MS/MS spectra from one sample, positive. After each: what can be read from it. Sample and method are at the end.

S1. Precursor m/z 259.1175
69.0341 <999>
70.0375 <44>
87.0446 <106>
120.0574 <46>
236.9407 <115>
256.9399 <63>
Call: Tentative composition C12H19O6+. Confidence 0.67. RT = 3.0 min.
Ranked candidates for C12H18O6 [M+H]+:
CC=CC(=O)OCC(O)C(O)COC(=O)C=CC: 0.30
3-[3-[(Z)-but-2-enoyl]oxybutanoyloxy]butanoic acid, CC=CC(=O)OC(C)CC(=O)OC(C)CC(=O)O: 0.08
4,8,12-trimethyl-1,5,9-trioxacyclododecane-2,6,10-trione, CC1CC(=O)OC(C)CC(=O)OC(C)CC(=O)O1: 0.07
C=C(C)C(=O)OCC(O)C(O)COC(=O)C(=C)C: 0.06
not listed: 0.49
Assigned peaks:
m/z 69.0341 C4H5O+
m/z 87.0446 C4H7O2+

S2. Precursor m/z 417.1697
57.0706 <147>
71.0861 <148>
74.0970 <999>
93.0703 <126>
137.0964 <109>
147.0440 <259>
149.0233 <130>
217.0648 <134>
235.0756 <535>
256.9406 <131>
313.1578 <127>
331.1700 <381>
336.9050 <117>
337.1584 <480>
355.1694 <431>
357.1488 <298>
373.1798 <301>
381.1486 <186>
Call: Neutral losses: 2 H2O to 381.1486, CO2 to 373.1798, C2H4O2 to 357.1488, C3H2O3 to 331.1700. Low-mass fragments fit 149.0233 C8H5O3+, 137.0964 C9H13O+, 93.0703 C7H9+, 74.0970 C4H12N+, 71.0861 C5H11+. Ranked ion formulas (unconfirmed): C18H29N2O7S+ (score 0.11, explains 89%). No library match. RT = 2.6 min

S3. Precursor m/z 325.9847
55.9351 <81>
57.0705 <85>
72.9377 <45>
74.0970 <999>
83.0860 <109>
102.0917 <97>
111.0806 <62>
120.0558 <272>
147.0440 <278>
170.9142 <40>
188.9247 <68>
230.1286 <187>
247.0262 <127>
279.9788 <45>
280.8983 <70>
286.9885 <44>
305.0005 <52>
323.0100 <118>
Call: Low-mass fragments fit 120.0558 C6H6N3+, 111.0806 C7H11O+, 102.0917 C5H12NO+, 83.0860 C6H11+, 74.0970 C4H12N+. Ranked ion formulas (unconfirmed): C13H13BrNO2S+ (score 0.38, explains 47%). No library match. RT = 2.5 min

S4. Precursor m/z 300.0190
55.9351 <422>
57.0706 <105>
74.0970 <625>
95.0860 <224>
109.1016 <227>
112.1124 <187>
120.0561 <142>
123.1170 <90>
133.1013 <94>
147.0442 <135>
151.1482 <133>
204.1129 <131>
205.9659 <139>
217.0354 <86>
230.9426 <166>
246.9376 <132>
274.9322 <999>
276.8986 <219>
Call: Low-mass fragments fit 95.0860 C7H11+, 74.0970 C4H12N+. No formula scored well. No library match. RT = 2.7 min

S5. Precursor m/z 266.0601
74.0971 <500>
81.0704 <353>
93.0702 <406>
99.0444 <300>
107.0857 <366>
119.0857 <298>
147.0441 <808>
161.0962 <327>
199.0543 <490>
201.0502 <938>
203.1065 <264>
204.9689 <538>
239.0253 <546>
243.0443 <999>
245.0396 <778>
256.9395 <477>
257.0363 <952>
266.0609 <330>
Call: Low-mass fragments fit 119.0857 C9H11+, 107.0857 C8H11+, 99.0444 C5H7O2+, 93.0702 C7H9+, 81.0704 C6H9+. No formula scored well. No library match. RT = 2.6 min

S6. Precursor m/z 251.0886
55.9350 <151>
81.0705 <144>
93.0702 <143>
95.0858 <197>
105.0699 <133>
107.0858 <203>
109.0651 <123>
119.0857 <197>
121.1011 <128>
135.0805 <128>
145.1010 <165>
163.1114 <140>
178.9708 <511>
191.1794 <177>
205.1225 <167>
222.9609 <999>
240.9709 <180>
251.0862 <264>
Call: Tentative composition C11H16NaO5+. Another ion of the same compound would help confirm this. Much of the strong signal is not assigned to this ion. RT = 2.9 min

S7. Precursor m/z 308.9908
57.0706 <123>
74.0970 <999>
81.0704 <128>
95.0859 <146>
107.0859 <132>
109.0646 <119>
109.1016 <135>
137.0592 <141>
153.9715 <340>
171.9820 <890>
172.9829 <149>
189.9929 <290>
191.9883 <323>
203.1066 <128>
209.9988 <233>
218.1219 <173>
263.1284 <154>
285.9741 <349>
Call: Low-mass fragments fit 107.0859 C8H11+, 95.0859 C7H11+, 81.0704 C6H9+, 74.0970 C4H12N+. No formula scored well. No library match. RT = 2.9 min

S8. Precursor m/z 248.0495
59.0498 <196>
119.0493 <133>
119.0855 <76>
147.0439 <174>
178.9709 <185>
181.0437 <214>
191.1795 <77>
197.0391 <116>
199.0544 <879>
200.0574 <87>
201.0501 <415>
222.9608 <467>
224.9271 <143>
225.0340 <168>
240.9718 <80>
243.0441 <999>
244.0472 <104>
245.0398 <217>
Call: No formula scored well. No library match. RT = 2.6 min

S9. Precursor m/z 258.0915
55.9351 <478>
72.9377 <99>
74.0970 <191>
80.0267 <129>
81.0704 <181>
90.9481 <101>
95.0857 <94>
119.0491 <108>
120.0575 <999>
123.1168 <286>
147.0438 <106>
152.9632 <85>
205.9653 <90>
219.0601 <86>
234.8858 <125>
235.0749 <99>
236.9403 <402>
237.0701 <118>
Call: Low-mass fragments fit 123.1168 C9H15+, 119.0491 C8H7O+, 95.0857 C7H11+, 81.0704 C6H9+, 74.0970 C4H12N+. No formula scored well. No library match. RT = 2.6 min

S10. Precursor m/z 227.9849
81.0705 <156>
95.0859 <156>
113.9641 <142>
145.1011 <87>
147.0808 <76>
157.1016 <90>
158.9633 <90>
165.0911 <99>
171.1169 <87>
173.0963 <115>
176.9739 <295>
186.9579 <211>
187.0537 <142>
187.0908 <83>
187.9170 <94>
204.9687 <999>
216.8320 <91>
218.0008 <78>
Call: No formula scored well. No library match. RT = 2.9 min

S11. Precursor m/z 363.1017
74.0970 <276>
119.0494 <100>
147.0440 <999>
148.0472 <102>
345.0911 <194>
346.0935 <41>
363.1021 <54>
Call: Neutral losses: H2O to 345.0911. Low-mass fragments fit 74.0970 C4H12N+. No formula scored well. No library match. RT = 2.5 min

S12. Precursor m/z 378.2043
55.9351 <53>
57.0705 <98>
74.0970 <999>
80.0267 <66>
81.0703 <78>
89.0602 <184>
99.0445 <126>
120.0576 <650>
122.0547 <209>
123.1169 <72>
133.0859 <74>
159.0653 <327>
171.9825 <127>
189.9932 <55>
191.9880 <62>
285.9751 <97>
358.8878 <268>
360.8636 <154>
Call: Low-mass fragments fit 159.0653 C7H11O4+, 123.1169 C9H15+, 99.0445 C5H7O2+, 89.0602 C4H9O2+, 81.0703 C6H9+, 74.0970 C4H12N+. No formula scored well. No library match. RT = 2.8 min

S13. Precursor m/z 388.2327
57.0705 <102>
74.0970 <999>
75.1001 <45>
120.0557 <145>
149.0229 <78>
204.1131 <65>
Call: Tentative composition C19H34NO7+. Confidence 0.85. RT = 3.0 min.
Assigned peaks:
m/z 57.0705 C4H9+
m/z 74.0970 C4H12N+
m/z 149.0229 C8H5O3+

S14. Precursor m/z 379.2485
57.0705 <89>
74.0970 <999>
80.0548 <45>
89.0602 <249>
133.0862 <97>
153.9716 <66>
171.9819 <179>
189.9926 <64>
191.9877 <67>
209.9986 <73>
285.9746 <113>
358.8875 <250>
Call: Low-mass fragments fit 89.0602 C4H9O2+, 74.0970 C4H12N+. No formula scored well. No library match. RT = 3.0 min

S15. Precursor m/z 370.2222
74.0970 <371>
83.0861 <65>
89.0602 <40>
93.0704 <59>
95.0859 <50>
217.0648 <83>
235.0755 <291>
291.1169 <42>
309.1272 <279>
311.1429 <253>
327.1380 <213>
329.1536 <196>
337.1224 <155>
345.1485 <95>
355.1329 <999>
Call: Tentative composition C19H32NO6+. Much of the strong signal is not assigned to this ion. RT = 2.6 min

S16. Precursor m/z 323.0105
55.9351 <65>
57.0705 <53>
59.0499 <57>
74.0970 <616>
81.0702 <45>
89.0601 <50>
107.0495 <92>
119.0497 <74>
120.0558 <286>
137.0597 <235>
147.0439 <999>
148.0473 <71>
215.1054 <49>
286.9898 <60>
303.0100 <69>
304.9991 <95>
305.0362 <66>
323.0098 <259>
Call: Low-mass fragments fit 120.0558 C6H6N3+, 107.0495 C7H7O+, 89.0601 C4H9O2+, 74.0970 C4H12N+. No formula scored well. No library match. RT = 2.6 min

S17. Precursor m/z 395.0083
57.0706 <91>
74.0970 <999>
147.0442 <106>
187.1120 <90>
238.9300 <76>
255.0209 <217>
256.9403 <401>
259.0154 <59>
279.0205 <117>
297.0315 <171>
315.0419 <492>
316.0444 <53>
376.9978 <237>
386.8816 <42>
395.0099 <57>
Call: Neutral losses: H2O to 376.9978, HPO3 to 315.0419, H3PO4 to 297.0315. Low-mass fragments fit 74.0970 C4H12N+. No formula scored well. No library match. RT = 2.5 min

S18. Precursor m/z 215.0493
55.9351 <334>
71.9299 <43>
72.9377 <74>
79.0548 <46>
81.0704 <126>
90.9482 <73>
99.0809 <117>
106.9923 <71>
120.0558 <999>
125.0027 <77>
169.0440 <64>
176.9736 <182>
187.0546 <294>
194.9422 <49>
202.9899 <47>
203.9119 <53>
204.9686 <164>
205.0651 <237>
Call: Neutral losses: CO to 187.0546. Low-mass fragments fit 99.0809 C6H11O+, 81.0704 C6H9+. No formula scored well. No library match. RT = 2.6 min

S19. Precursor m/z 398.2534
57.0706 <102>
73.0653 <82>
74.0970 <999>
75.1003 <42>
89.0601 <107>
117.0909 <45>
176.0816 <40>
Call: Tentative composition C21H36NO6+. Another ion of the same compound would help confirm this. Confidence 0.87. RT = 2.8 min.
Assigned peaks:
m/z 57.0706 C4H9+
m/z 73.0653 C4H9O+
m/z 74.0970 C4H12N+
m/z 117.0909 C6H13O2+

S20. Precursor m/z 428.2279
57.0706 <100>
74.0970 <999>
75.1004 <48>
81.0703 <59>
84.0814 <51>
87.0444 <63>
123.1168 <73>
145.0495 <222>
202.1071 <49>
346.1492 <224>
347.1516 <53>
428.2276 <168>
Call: Low-mass fragments fit 145.0495 C6H9O4+, 123.1168 C9H15+, 87.0444 C4H7O2+, 81.0703 C6H9+, 74.0970 C4H12N+. Ranked ion formulas (unconfirmed): C21H34NO8+ (score 0.49, explains 55%). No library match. RT = 2.7 min

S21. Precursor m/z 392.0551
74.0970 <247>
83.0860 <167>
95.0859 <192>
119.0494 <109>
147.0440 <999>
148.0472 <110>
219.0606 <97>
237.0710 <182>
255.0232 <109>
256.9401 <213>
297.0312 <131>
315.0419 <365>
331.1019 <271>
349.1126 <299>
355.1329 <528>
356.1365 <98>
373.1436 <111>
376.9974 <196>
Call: Low-mass fragments fit 95.0859 C7H11+, 83.0860 C6H11+, 74.0970 C4H12N+. No formula scored well. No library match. RT = 2.6 min

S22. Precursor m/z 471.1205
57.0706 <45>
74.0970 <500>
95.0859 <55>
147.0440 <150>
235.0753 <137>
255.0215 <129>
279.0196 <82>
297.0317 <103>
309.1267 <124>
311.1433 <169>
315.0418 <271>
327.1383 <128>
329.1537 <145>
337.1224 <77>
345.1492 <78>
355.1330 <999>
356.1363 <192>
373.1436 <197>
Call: Neutral losses: H3PO4 to 373.1436. Low-mass fragments fit 95.0859 C7H11+, 74.0970 C4H12N+. No formula scored well. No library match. RT = 2.6 min

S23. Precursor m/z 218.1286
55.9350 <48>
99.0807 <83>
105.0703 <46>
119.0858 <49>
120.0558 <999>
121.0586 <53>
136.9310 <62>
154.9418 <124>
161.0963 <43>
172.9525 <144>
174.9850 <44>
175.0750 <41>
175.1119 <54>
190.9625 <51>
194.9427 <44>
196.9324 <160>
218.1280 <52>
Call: C12H16N3O+; most likely C12H15N3O as [M+H]+. No structure assigned. Confidence 0.82. RT = 2.6 min.
Assigned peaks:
m/z 99.0807 C6H11O+
m/z 105.0703 C8H9+
m/z 119.0858 C9H11+ (C3H5N3O lost)
m/z 120.0558 C6H6N3+ (C6H10O lost)
m/z 161.0963 C11H13O+ (CH3N3 lost)
m/z 218.1280 C12H16N3O+ (precursor)

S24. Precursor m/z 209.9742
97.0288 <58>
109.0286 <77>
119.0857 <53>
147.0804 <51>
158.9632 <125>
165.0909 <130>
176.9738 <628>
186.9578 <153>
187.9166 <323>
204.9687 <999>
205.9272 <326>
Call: No formula scored well. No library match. RT = 2.9 min

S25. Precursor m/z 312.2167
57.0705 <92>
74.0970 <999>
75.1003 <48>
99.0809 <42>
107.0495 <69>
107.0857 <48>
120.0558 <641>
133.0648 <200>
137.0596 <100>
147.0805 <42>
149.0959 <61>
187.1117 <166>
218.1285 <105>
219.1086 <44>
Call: Tentative composition C17H30NO4+. Confidence 0.84. RT = 2.8 min.
Assigned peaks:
m/z 57.0705 C4H9+
m/z 99.0809 C6H11O+
m/z 107.0495 C7H7O+
m/z 107.0857 C8H11+
m/z 133.0648 C9H9O+
m/z 137.0596 C8H9O2+
m/z 147.0805 C10H11O+
m/z 149.0959 C10H13O+

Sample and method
Source given for the study: environmental samples
Mass spectrometer: Q Exactive HF
Preparation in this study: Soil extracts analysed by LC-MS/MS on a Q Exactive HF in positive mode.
Setting: forest
Method: positive mode LC-MS/MS, Q Exactive HF
Material: forest soil
Study: Tuebingen Forest Soil Meta-Metabolome
Accession: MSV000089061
